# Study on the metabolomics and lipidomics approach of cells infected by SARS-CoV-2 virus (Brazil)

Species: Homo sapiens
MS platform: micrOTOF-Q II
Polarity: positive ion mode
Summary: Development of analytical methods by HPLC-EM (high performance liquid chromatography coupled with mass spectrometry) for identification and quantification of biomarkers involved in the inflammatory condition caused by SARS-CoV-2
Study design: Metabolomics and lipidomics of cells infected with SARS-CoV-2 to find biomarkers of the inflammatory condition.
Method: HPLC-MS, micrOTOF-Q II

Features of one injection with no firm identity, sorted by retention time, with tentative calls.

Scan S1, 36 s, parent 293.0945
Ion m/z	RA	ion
86.057	25
97.070	26
101.047	34
102.060	38
114.060	19
122.064	29
132.056	58	C9H8O+•
133.961	38
149.018	29	C3H5N2O5+
160.047	100
Call: Ion C10H17N2O8+, likely [M+H]+ of C10H16N2O8; structure open. Class: Carboxylic acids and derivatives. This scan alone may not settle the call.
Possible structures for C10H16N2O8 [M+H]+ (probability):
- EDTA, O=C(O)CN(CCN(CC(=O)O)CC(=O)O)CC(=O)O: 0.30
- O=COCN(CCN(CC(=O)O)CC(=O)O)CC(=O)O: 0.03
- not listed: 0.67

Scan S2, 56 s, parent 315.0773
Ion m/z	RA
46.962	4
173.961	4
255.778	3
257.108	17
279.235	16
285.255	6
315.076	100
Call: Ion formula C10H16N2NaO8+; adduct and structure open. This ion alone may not settle the call.

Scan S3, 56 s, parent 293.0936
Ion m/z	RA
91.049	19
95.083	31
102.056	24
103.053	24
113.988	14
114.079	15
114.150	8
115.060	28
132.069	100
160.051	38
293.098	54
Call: Ion formula C10H17N2O8+; adduct and structure open. This scan alone may not settle the call.

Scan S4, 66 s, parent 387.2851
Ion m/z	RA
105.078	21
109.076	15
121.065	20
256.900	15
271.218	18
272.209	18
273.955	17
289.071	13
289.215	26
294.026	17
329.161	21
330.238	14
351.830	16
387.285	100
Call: Tentative composition C25H39O3+. This scan alone may not settle the call. Much of the strong signal is not assigned to this ion.

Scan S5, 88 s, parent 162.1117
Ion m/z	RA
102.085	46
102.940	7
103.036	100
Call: Tentative composition C7H16NO3+. Much of the strong signal is not assigned to this ion.

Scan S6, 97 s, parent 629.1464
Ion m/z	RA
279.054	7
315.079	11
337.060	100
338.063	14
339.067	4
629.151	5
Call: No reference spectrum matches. Formula candidates: C30H29O15+ (96% of fragment height).

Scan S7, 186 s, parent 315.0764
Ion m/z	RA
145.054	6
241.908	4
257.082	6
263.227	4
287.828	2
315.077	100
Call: Ion formula C10H16N2NaO8+; adduct and structure open. This ion alone may not settle the call.

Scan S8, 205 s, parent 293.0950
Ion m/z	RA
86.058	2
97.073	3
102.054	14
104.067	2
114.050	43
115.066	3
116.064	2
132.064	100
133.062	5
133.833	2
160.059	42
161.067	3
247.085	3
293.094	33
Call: Ion formula C10H17N2O8+; adduct and structure open. This scan alone may not settle the call.

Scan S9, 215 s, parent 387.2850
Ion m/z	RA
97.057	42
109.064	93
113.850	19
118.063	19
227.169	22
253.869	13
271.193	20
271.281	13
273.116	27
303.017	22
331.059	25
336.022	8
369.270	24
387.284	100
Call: Tentative composition C25H39O3+. This scan alone may not settle the call.

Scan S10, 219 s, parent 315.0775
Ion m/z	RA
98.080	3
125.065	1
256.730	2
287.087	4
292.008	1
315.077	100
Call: Ion formula C10H16N2NaO8+; adduct and structure open. This ion alone may not settle the call.

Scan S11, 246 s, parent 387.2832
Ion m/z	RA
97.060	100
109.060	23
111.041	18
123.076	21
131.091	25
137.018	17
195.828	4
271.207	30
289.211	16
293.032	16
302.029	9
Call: Tentative composition C25H39O3+. This scan alone may not settle the call. Much of the strong signal is not assigned to this ion.

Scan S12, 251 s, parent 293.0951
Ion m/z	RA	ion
96.041	4
97.030	2
102.047	18	C8H6+•
114.056	38
115.056	3
115.974	2
116.053	2
125.025	2
132.064	100	C5H10NO3+
133.069	3
134.044	2
160.058	46	C6H10NO4+
161.065	4
293.098	49	C10H17N2O8+ precursor
Call: Likely EDTA, O=C(O)CN(CCN(CC(=O)O)CC(=O)O)CC(=O)O (C10H16N2O8, [M+H]+). Class: Carboxylic acids and derivatives.
Possible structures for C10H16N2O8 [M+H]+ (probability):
- EDTA, O=C(O)CN(CCN(CC(=O)O)CC(=O)O)CC(=O)O: 0.85
- not listed: 0.15

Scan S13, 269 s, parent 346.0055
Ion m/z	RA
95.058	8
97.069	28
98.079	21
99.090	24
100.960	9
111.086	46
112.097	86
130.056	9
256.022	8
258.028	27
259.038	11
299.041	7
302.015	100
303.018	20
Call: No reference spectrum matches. Formula: undetermined. Losses from the precursor: CO2 to 302.015. Fragments with one fitting formula: 99.090 C5H11N2+.

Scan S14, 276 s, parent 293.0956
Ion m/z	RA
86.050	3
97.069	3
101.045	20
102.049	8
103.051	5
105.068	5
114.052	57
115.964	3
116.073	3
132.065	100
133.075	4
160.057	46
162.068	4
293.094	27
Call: Ion formula C10H17N2O8+; adduct and structure open. This scan alone may not settle the call.

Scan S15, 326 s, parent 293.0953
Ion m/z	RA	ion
101.047	5
102.051	21
103.056	5
104.058	4
114.052	36
118.872	4
123.075	5	C3H11N2O3+
132.066	100	C5H10NO3+
133.111	5
133.998	6
160.061	48	C6H10NO4+
161.082	5
248.095	5
293.094	33	C10H17N2O8+ precursor
Call: Likely EDTA, O=C(O)CN(CCN(CC(=O)O)CC(=O)O)CC(=O)O (C10H16N2O8, [M+H]+). Class: Carboxylic acids and derivatives. This scan alone may not settle the call.
Possible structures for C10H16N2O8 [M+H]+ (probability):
- EDTA, O=C(O)CN(CCN(CC(=O)O)CC(=O)O)CC(=O)O: 0.88
- not listed: 0.12

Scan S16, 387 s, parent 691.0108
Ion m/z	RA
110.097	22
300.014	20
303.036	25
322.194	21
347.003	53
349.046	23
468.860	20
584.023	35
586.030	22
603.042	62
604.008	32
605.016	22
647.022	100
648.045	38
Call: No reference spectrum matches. Formula: undetermined. Losses from the precursor: CO2 to 647.022, C3H2O3 to 605.016.

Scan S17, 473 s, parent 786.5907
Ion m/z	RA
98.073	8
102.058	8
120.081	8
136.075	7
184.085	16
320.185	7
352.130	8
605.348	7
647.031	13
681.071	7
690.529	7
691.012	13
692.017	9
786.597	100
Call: Tentative composition C44H85NO8P+. This scan alone may not settle the call.

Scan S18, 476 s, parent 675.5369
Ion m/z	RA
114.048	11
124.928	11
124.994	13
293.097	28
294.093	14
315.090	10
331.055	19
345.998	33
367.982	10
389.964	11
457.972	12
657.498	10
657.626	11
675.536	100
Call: Tentative composition C37H76N2O6P+.

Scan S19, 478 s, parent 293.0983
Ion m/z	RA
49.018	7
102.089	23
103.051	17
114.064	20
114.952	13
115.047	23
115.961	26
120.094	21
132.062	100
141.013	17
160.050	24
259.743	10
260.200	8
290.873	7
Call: Tentative composition C10H17N2O8+. This scan alone may not settle the call.

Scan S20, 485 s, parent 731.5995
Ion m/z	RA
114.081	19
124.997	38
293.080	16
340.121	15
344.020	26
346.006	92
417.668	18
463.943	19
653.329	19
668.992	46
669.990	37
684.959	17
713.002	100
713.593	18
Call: Tentative composition C41H84N2O6P+.

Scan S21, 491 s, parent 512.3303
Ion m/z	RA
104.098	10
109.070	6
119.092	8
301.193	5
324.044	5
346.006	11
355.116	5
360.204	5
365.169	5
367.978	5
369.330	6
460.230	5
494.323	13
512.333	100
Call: Tentative composition C24H51NO8P+. This scan alone may not settle the call.

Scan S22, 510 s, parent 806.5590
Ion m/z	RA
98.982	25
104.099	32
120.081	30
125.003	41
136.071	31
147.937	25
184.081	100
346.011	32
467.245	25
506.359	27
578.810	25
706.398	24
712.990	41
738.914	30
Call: Tentative composition C46H81NO8P+. This scan alone may not settle the call.

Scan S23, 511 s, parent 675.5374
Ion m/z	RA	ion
104.116	7
121.098	2	C4H13N2O2+
125.002	25
126.054	2	C6H8NO2+
184.074	12	C12H10NO+
268.061	2
302.036	2
331.062	2
346.016	3
346.224	2
486.273	2
657.534	5	C37H74N2O5P+
658.539	4
675.539	100	C37H76N2O6P+ precursor
Call: Ion C37H76N2O6P+, likely [M+H]+ of C37H75N2O6P; structure open. Class: Sphingolipids.

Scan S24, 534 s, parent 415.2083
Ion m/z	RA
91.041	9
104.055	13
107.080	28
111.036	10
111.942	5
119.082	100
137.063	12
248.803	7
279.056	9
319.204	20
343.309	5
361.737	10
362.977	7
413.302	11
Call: Tentative composition C24H31O6+. This scan alone may not settle the call. Much of the strong signal is not assigned to this ion.

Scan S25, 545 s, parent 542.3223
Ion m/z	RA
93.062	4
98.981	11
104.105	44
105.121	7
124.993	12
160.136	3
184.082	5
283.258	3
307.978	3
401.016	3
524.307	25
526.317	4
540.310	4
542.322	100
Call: Tentative composition C28H49NO7P+. This scan alone may not settle the call.

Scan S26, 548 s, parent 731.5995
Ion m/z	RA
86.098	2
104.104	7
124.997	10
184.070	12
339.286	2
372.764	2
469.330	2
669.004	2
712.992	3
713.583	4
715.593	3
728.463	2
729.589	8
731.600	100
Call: Ion formula C41H84N2O6P+; adduct and structure open.

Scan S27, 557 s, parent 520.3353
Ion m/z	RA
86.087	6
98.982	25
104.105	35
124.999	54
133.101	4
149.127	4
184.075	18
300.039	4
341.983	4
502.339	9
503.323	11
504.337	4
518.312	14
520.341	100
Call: Ion formula C26H51NO7P+; adduct and structure open. This scan alone may not settle the call.

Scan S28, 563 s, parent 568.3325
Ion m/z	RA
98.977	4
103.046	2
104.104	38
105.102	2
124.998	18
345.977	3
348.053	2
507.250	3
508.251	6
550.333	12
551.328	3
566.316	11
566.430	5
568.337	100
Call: Ion formula C30H51NO7P+; adduct and structure open. This scan alone may not settle the call.

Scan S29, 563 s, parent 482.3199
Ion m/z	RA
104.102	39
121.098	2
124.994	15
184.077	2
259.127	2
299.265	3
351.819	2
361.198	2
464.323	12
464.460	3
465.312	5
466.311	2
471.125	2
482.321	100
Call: Tentative composition C23H49NO7P+. This spectrum alone may not be enough to confirm it.
